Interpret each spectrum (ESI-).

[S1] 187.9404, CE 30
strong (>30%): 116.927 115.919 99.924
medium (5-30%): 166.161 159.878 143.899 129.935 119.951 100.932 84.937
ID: Likely inorganic or metal-containing ion. (p = 0.80). tR 5.4 min.

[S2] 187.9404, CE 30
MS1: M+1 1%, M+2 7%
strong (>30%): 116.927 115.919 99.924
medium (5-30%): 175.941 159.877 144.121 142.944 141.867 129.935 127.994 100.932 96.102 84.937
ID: Likely inorganic or metal-containing ion. (p = 0.80). tR 5.3 min.

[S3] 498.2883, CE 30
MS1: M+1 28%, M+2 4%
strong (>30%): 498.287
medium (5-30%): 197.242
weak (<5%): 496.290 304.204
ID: Best ion formula, uncertain: C26H44NO6S-. A better scan would help confirm this. tR 5.4 min.

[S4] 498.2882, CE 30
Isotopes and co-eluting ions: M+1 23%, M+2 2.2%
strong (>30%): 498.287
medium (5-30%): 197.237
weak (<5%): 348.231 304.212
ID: Best ion formula, uncertain: C26H44NO6S-. tR 5.4 min.

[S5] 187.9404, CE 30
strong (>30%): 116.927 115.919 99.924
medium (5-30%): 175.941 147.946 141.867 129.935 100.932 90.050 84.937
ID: Likely inorganic or metal-containing ion. (p = 0.80). tR 5.2 min.

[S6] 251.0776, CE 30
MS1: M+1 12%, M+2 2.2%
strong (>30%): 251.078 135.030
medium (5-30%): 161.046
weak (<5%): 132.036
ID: [M-H]- of C10H12N4O4, probably Deoxyinosine, O=c1[nH]cnc2c1ncn2C1CC(O)C(CO)O1. Likely class: Purine nucleosides. (p = 0.75). tR 5.5 min.
Annotated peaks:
  135.030 C5H3N4O- (*n1cnc2c(=O)[nH]cnc21)
  251.078 C10H11N4O4- precursor
Possible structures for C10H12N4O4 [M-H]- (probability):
  Deoxyinosine, O=c1[nH]cnc2c1ncn2C1CC(O)C(CO)O1, p=0.75
  not listed, p=0.25

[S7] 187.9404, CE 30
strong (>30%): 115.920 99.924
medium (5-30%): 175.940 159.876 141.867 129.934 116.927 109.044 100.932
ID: Likely inorganic or metal-containing ion. (p = 0.80). tR 5.6 min.

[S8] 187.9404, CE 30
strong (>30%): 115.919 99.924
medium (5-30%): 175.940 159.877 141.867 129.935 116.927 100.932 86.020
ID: Likely inorganic or metal-containing ion. (p = 0.80). tR 5.2 min.

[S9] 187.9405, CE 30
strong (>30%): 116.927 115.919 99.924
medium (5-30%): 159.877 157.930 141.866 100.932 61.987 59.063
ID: Likely inorganic or metal-containing ion. (p = 0.80). tR 5.5 min.

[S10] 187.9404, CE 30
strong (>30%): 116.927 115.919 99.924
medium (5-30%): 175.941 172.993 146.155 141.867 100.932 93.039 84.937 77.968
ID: Likely inorganic or metal-containing ion. (p = 0.80). tR 5.6 min.

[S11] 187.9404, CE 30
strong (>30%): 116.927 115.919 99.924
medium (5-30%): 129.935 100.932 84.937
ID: Likely inorganic or metal-containing ion. (p = 0.80). tR 5.1 min.

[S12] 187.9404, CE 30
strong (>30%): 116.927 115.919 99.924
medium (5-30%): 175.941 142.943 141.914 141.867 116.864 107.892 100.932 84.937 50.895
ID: Likely inorganic or metal-containing ion. (p = 0.80). tR 5.1 min.

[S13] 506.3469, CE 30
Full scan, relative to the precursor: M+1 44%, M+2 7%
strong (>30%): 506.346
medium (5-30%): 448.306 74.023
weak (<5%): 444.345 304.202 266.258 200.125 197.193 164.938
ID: C29H48NO6-; most likely C29H49NO6 as [M-H]-. No structure assigned. Likely class: Steroids and steroid derivatives. A better scan would help confirm this. (p = 0.70). tR 5.1 min.
Annotated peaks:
  74.023 C2H4NO2-
  444.345 C28H46NO3- (loss of CH2O3)
  506.346 C29H48NO6- precursor

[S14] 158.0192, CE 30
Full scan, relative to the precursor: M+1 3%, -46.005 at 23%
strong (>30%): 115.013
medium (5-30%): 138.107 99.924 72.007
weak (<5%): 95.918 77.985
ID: Best ion formula, uncertain: C4H4N3O4-. (p = 0.76). tR 5.2 min.
Annotated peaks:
  72.007 C2H2NO2- (loss of C2H2N2O2)
  115.013 C3H3N2O3- (loss of HNCO)

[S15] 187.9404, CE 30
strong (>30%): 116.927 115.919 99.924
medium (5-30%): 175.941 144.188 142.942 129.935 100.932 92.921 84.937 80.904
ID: Likely inorganic or metal-containing ion. (p = 0.80). tR 5.0 min.

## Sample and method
Organism or sample type: Homo sapiens
Mass spectrometer: Thermo Q Exactive Plus Orbitrap
Method: HILIC, negative mode
Time: time point 20
Material: jejunum lumen supernatant
Run details: factor: Time point 20
Title: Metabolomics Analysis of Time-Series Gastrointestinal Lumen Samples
